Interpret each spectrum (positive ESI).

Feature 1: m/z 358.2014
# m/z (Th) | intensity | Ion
57.0705 | 23 | 
74.0971 | 273 | C4H12N+
148.1122 | 999 | C10H14N+
257.1171 | 30 | 
277.1426 | 25 | 
295.1180 | 25 | 
323.1111 | 23 | 
326.1751 | 26 | 
358.2006 | 624 | C21H28NO4+ precursor
Call: Ion formula probably C21H28NO4+. Eluted at 229 s.

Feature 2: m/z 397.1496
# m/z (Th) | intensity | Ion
74.0971 | 999 | 
119.0859 | 175 | C9H11+
123.0804 | 174 | C8H11O+
157.1011 | 199 | C12H13+
161.0961 | 196 | C11H13O+
173.0961 | 191 | C12H13O+
185.0954 | 178 | 
187.0752 | 165 | C12H11O2+
199.1111 | 222 | 
201.0906 | 178 | 
213.0906 | 172 | 
217.9588 | 293 | 
227.1061 | 181 | 
231.1016 | 165 | C14H15O3+
241.1215 | 211 | 
245.1172 | 211 | C15H17O3+
273.1118 | 170 | 
287.1279 | 244 | C17H19O4+
315.1216 | 229 | 
333.1339 | 316 | C18H21O6+
361.1263 | 165 | 
379.1433 | 177 | 
Call: Ion formula probably C19H25O9+. This scan alone may not settle the call. Eluted at 230 s.

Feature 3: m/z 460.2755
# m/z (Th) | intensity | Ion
57.0707 | 54 | C4H9+
59.0499 | 306 | C3H7O+
74.0970 | 730 | 
87.0449 | 37 | 
89.0603 | 456 | C4H9O2+
103.0396 | 48 | C4H7O3+
103.0764 | 21 | 
117.0549 | 999 | C5H9O3+
121.0655 | 20 | 
133.0862 | 201 | C6H13O3+
161.0813 | 73 | C7H13O4+
177.1125 | 28 | 
220.8609 | 57 | 
287.1276 | 20 | 
366.8635 | 22 | 
460.2789 | 28 | C19H42NO11+ precursor
Call: Ion formula probably C19H42NO11+. Eluted at 230 s.

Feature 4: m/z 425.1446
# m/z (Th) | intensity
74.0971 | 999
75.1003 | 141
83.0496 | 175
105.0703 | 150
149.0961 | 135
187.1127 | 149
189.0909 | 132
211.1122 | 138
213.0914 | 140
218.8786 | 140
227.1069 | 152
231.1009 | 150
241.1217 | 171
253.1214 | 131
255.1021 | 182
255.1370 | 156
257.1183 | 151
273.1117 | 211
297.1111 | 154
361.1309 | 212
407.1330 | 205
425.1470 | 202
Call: Ion formula probably C20H25O10+. Eluted at 233 s.

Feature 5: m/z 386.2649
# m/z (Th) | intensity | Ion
57.0705 | 76 | C4H9+
59.0499 | 34 | 
74.0971 | 999 | C4H12N+
89.0602 | 37 | 
111.0446 | 25 | 
114.0917 | 365 | C6H12NO+
119.0861 | 25 | 
131.1179 | 41 | C6H15N2O+
161.0965 | 31 | 
173.0961 | 25 | 
217.1208 | 30 | 
227.1752 | 134 | 
245.1185 | 26 | 
277.1093 | 30 | 
287.1268 | 30 | 
291.1225 | 28 | 
298.1549 | 32 | 
305.1022 | 33 | 
305.1384 | 45 | 
323.1122 | 35 | 
333.1341 | 34 | 
351.1428 | 57 | 
Call: Ion C19H36N3O5+, likely [M+H]+ of C19H35N3O5; structure open. This scan alone may not settle the call. Eluted at 235 s.

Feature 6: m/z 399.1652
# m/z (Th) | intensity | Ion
74.0971 | 999 | 
75.1003 | 129 | 
83.0495 | 122 | C5H7O+
105.0703 | 118 | C8H9+
107.0861 | 160 | C8H11+
111.0446 | 122 | C6H7O2+
121.0654 | 130 | C8H9O+
123.0808 | 120 | C8H11O+
151.0753 | 132 | C9H11O2+
157.1009 | 121 | C12H13+
161.0961 | 149 | C11H13O+
163.0762 | 132 | C10H11O2+
167.0706 | 133 | C9H11O3+
173.0965 | 122 | C12H13O+
175.0754 | 131 | C11H11O2+
187.1129 | 150 | C13H15O+
191.0697 | 124 | 
203.0704 | 123 | C12H11O3+
215.1063 | 131 | 
271.0969 | 131 | C16H15O4+
317.1393 | 118 | C18H21O5+
363.1501 | 119 | 
Call: Ion formula probably C19H27O9+. Eluted at 236 s.
Chance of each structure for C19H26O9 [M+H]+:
- CC(=O)OC1CC(C)(OC(C)=O)C(=O)CCC2(C)OC2C2OC(=O)C(CO)C12 0.20
- none of these 0.80

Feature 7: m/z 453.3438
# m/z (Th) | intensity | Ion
74.0971 | 86 | C4H12N+
81.0338 | 35 | C5H5O+
96.0811 | 65 | C6H10N+
100.1125 | 382 | C6H14N+
114.0917 | 263 | C6H12NO+
117.1385 | 44 | C6H17N2+
126.0919 | 44 | C7H12NO+
195.1855 | 37 | C12H23N2+
196.1699 | 270 | C12H22NO+
209.1650 | 128 | C12H21N2O+
210.1488 | 56 | C12H20NO2+
213.1961 | 388 | C12H25N2O+
218.9574 | 49 | 
223.1433 | 62 | 
226.1913 | 106 | C12H24N3O+
308.2701 | 41 | C18H34N3O+
309.2534 | 43 | 
322.2493 | 160 | C18H32N3O2+
326.2805 | 289 | C18H36N3O2+
340.2601 | 30 | C18H34N3O3+
435.3329 | 557 | 
453.3435 | 999 | C24H45N4O4+ precursor
Call: Ion C24H45N4O4+, likely [M+H]+ of C24H44N4O4; structure open. Eluted at 238 s.
Chance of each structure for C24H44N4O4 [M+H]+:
- O=C1CCCCCNC(=O)CCCCCNC(=O)CCCCC(=O)NCCCCCCN1 (in silico) 0.09
- O=C1CCCCC(=O)NCCCCCCNC(=O)CCCCC(=O)NCCCCCCN1 0.08
- O=C1CCCCCNC(=O)CCCCCNC(=O)CCCCCNC(=O)CCCCCN1 0.06
- none of these 0.77

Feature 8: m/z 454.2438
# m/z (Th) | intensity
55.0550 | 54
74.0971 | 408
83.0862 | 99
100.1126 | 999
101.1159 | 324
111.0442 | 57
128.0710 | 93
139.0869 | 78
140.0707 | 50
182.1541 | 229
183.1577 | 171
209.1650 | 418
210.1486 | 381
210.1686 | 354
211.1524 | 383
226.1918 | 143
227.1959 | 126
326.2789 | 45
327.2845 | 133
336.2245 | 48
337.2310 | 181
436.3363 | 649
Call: Small ions: 140.0707 C7H10NO2+, 139.0869 C7H11N2O+, 128.0710 C6H10NO2+, 111.0442 C6H7O2+, 100.1126 C6H14N+, 83.0862 C6H11+, 74.0971 C4H12N+. No formula scored well. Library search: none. Eluted at 243 s.

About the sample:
Source given for the study: environmental samples
MS platform: Q Exactive HF
Preparation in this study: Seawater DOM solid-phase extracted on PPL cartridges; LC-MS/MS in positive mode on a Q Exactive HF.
Setting: incubation experiment E3
Method: LC-MS/MS positive mode, Q Exactive HF
Material: seawater dissolved organic matter
Extract: PPL solid-phase extraction
Title: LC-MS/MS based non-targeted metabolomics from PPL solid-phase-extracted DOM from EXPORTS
